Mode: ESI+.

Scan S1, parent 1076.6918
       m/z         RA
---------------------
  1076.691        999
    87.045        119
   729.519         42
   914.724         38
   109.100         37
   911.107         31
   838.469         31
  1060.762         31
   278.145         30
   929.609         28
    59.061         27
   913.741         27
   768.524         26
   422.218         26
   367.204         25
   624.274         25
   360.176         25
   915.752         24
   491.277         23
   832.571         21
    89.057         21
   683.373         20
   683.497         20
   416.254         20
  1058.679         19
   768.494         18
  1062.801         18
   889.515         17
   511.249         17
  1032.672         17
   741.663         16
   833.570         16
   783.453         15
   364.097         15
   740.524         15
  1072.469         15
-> Neutral losses: H2O to 1058.679. By mass alone: 87.045 C4H7O2+, 59.061 C2H7N2+. Formula: undetermined. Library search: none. It comes off at 178 s.

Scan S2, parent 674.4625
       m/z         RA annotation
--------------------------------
   527.306        999
   545.313        967 C31H45O8+
   267.123        845 C14H19O5+
   600.369        575
   489.249        563 C27H37O8+
   544.291        561
   544.310        475
   323.177        465  C25H23+
   490.239        450 C26H36NO8+
   657.424        384
   219.175        376 C15H23O+
   435.190        372
   601.374        365 C35H53O8+ (C4H11N lost)
   471.236        355
   324.188        344
   546.310        292
   528.300        291
   380.239        291
   396.242        273
   550.466        253
   107.045        236
   358.126        222 C19H20NO6+
   161.080        210 C7H13O4+
   242.268        204
   249.200        172
   476.302        162 C27H42NO6+
   656.700        159
   543.299        157
   434.182        152 C22H28NO8+
   631.350        151
   571.353        151
   656.424        139
   640.084        132
   472.236        131
   534.877        125
   490.059        124
-> Ion formula C39H64NO8+; adduct and structure open. Likely class: Benzene and substituted derivatives. This scan alone may not settle the call. It comes off at 169 s.

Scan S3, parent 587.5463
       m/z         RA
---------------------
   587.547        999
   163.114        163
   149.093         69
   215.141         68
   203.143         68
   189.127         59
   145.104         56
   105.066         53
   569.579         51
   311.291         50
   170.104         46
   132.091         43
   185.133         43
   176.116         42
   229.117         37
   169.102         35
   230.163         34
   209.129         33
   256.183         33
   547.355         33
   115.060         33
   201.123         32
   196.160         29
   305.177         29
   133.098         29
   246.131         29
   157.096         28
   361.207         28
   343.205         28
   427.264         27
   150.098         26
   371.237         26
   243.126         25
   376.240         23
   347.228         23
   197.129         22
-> Best ion formula, uncertain: C36H72N2NaO2+. Another ion of the same compound would help confirm this. It comes off at 176 s.

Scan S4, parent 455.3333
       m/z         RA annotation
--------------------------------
   149.092        999 C8H14NaO+
   109.063        884
   156.090        854
    96.090        821
    77.038        755    C6H5+
    83.085        717   C6H11+
   455.331        675 precursor
    87.067        670
    85.099        591
   161.133        561  C12H17+
   165.116        549
   177.128        525 C12H17O+
    69.070        496    C5H9+
   291.163        453
   215.145        410
   201.105        409
   117.070        399    C9H9+
   344.162        364
   438.371        337
   293.172        313
    57.032        308   C3H5O+
   290.174        281
    81.070        277    C6H9+
   141.127        248  C9H17O+
   191.017        223
   144.091        207
   160.085        207
   121.107        204
   289.168        150
   206.087        147
   324.326        133
   108.065         31
-> Best ion formula, uncertain: C24H48NaO6+. This scan alone may not settle the call. It comes off at 174 s.

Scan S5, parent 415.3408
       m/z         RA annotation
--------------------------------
    57.033        999   C3H5O+
    57.070        652    C4H9+
    75.044        153  C3H7O2+
    67.053        134    C5H7+
    71.087        132   C5H11+
    85.103        130
   109.100         93   C8H13+
   119.089         79
    81.068         75    C6H9+
   107.086         67   C8H11+
   137.134         52
    97.101         47   C7H13+
    69.072         40
    95.084         38
    96.095         36
   107.046         35
   146.096         34
    58.074         32
-> Ion C24H47O5+, likely [M+H]+ of C24H46O5; structure open. Likely class: Glycerolipids. It comes off at 171 s.
Chance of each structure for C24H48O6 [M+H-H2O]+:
3-(2,3-Dihydroxypropoxy)-2-hydroxypropyl stearate, CCCCCCCCCCCCCCCCCC(=O)OCC(O)COCC(O)CO: 11%
[2-(2,3-dihydroxypropoxy)-3-hydroxypropyl] octadecanoate, CCCCCCCCCCCCCCCCCC(=O)OCC(CO)OCC(O)CO: 3%
not listed: 86%

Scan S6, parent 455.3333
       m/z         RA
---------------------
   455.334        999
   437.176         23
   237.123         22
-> Best ion formula, uncertain: C24H48NaO6+. This scan alone may not settle the call. It comes off at 172 s.

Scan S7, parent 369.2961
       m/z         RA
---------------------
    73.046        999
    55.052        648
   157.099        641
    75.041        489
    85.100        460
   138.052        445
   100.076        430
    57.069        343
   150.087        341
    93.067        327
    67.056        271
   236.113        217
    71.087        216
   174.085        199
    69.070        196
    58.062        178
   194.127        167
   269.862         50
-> Reads as siloxane background ion. This scan alone may not settle the call. It comes off at 174 s.

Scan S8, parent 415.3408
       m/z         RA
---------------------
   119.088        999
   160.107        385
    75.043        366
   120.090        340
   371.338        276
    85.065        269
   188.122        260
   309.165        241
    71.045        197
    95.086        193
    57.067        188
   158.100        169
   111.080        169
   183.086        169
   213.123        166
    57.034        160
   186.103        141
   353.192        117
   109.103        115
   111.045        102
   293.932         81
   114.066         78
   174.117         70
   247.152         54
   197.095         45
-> Best ion formula, uncertain: C24H47O5+. This scan alone may not settle the call. Much of the strong signal is not assigned to this ion. It comes off at 172 s.

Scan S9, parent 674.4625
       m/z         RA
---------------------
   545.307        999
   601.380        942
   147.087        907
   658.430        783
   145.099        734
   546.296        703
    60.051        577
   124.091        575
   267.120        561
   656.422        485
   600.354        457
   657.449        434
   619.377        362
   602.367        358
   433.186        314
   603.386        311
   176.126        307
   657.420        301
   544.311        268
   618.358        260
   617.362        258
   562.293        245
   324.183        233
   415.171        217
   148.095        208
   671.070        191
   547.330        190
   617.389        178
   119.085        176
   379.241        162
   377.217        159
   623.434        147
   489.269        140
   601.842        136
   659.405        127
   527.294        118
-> Best ion formula, uncertain: C39H64NO8+. This scan alone may not settle the call. It comes off at 169 s.

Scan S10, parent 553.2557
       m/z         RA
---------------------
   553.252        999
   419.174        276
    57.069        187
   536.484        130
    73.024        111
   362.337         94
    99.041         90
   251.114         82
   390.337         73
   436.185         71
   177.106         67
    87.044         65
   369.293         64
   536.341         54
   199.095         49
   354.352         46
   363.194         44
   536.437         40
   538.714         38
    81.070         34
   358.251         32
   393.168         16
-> By mass alone: 87.044 C4H7O2+, 57.069 C4H9+. Formula: undetermined. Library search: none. It comes off at 169 s.

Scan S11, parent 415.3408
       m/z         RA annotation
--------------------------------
   119.084        999   C9H11+
   250.255        349
   267.269        314 C18H35O+
   221.200        215
   139.145        207
    57.071        196    C4H9+
   157.098        191
   208.132        169
   269.271        163
   143.084        160  C11H11+
   147.062        156
   297.126        147
   267.182        144
   319.198        127
   158.094        121
   311.290         99
    77.043         81
   302.158         67
   294.795         56
   159.037         49
-> Best ion formula, uncertain: C24H47O5+. This scan alone may not settle the call. It comes off at 172 s.

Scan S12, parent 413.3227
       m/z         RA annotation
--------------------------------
    57.032        999   C3H5O+
   119.085        606   C9H11+
    71.047        292   C4H7O+
   207.122        230 C9H19O5+
    90.062        203
   148.088        181
    66.031        123
   257.136        118 C13H21O5+
   194.077        112
    69.031        110
    91.054         90    C7H7+
   121.099         89
    95.089         87
    79.052         86    C6H7+
   413.320         77
   164.122         68
   283.268         62
   123.112         53
    67.056         49
   143.068         46
   105.071         37
   174.948         33
-> Ion formula C24H45O5+; adduct and structure open. This scan alone may not settle the call. It comes off at 172 s.

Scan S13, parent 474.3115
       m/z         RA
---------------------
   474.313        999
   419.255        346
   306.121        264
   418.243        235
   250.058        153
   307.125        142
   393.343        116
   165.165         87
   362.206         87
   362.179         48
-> Best ion formula, uncertain: C28H45NO3P+. This scan alone may not settle the call. It comes off at 178 s.

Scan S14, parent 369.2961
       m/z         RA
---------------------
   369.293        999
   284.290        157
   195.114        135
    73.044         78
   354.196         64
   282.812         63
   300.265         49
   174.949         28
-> Reads as siloxane background ion. This scan alone may not settle the call. It comes off at 174 s.

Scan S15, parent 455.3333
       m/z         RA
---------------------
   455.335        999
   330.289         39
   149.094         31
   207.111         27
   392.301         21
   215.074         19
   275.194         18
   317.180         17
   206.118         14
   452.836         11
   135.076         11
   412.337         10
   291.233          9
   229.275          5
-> Best ion formula, uncertain: C24H48NaO6+. This scan alone may not settle the call. It comes off at 172 s.

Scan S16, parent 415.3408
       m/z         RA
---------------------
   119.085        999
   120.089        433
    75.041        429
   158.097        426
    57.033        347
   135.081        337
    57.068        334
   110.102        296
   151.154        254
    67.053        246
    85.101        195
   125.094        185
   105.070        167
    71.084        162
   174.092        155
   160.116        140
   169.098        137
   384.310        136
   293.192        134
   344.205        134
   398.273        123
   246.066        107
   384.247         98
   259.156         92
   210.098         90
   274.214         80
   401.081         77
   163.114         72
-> Best ion formula, uncertain: C24H47O5+. This scan alone may not settle the call. It comes off at 172 s.

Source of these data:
Organism or sample type: Antarctic bacteria
Instrument: Agilent QTOF
Study: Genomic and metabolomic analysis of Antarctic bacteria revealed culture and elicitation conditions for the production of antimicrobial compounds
